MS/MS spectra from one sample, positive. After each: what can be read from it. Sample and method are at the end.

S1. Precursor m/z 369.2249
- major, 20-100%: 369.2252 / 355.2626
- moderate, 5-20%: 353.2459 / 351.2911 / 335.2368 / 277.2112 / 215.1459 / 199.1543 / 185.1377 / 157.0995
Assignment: Composition C18H34NaO6+; not identified further. Another ion of the same compound would help confirm this. Retention 4.7 min.

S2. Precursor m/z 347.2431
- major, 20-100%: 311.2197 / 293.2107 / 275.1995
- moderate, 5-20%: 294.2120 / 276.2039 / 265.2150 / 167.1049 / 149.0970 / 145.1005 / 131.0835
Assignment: Ion C18H35O6+, likely [M+H]+ of C18H34O6; structure open. Class: Fatty Acyls. A better scan would help confirm this. Retention 4.7 min.
Ranked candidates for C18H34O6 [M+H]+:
Phloionic acid, O=C(O)CCCCCCCC(O)C(O)CCCCCCCC(=O)O: 0.42
13-(2,3-dihydroxycyclopentyl)-6,7-dihydroxytridecanoic acid, O=C(O)CCCCC(O)C(O)CCCCCCC1CCC(O)C1O: 0.03
not listed: 0.55
Assigned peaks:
145.1005 C11H13+
265.2150 C17H29O2+
275.1995 C18H27O2+
293.2107 C18H29O3+

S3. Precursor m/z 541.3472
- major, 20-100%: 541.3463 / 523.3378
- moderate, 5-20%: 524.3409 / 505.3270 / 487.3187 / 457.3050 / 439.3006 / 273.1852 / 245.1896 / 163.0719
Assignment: Ion formula probably C28H49N2O8+. A better scan would help confirm this. Retention 4.8 min.
Assigned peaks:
163.0719 C5H11N2O4+
245.1896 C17H25O+
273.1852 C18H25O2+
439.3006 C20H43N2O8+
457.3050 C27H41N2O4+
487.3187 C28H43N2O5+
505.3270 C28H45N2O6+
523.3378 C28H47N2O7+
541.3463 C28H49N2O8+ precursor

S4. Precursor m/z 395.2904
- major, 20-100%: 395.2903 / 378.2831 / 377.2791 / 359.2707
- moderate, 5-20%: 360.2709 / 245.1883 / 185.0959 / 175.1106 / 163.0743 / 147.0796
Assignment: Ion formula probably C22H39N2O4+. Another ion of the same compound would help confirm this. Retention 4.8 min.
Assigned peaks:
147.0796 C10H11O+
163.0743 C10H11O2+
175.1106 C12H15O+
185.0959 C13H13O+
359.2707 C22H35N2O2+
377.2791 C22H37N2O3+
395.2903 C22H39N2O4+ precursor

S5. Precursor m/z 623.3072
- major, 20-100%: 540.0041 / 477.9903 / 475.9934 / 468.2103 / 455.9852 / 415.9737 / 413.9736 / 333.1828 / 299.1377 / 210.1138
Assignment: Ion formula probably C33H43N4O8+. Another ion of the same compound would help confirm this. Retention 4.8 min.

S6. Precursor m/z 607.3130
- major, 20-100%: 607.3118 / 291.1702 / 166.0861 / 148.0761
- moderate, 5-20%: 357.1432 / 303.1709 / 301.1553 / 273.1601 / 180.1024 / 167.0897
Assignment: Ion formula probably C33H43N4O7+. Class: Tetrapyrroles and derivatives. Retention 4.8 min.
Assigned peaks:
148.0761 C9H10NO+
166.0861 C9H12NO2+
180.1024 C10H14NO2+
273.1601 C16H21N2O2+
291.1702 C16H23N2O3+
301.1553 C17H21N2O3+
303.1709 C17H23N2O3+
357.1432 C19H21N2O5+
607.3118 C33H43N4O7+ precursor

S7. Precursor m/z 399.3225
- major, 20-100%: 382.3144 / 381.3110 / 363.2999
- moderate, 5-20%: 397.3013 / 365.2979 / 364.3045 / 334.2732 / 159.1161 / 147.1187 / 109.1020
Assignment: Ion C22H43N2O4+, likely [M+H]+ of C22H42N2O4; structure open. Retention 4.9 min.
Assigned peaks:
109.1020 C8H13+
159.1161 C12H15+
334.2732 C21H36NO2+
363.2999 C22H39N2O2+
381.3110 C22H41N2O3+

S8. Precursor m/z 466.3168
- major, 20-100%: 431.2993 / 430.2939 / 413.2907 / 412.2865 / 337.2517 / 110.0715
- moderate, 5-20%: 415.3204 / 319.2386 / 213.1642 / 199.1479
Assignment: Composition C26H44NO6+; not identified further. Another ion of the same compound would help confirm this. Retention 4.9 min.

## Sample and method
Species: Homo sapiens
MS platform: maXis
Study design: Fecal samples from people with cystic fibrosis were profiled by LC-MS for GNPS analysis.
Clinical group: cystic fibrosis
Material: feces
Title: CF Fecal study
Tags: cystic fibrosis, fecal
Accession: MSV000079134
